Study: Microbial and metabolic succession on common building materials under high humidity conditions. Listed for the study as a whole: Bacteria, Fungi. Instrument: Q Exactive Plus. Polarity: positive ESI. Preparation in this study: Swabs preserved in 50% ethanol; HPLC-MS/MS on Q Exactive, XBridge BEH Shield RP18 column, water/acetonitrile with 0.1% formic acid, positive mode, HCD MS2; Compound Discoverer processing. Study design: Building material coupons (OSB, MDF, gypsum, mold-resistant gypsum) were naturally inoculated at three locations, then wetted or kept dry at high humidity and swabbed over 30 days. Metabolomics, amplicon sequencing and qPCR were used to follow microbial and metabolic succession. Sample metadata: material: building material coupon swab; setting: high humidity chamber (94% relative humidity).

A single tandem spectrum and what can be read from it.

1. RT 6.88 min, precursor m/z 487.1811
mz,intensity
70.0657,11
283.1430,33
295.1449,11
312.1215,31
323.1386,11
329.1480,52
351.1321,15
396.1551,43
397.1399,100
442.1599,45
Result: Mass differences fit CH3NO to 442.1599. Small ions: 70.0657 C4H8N+. Formula: undetermined. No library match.
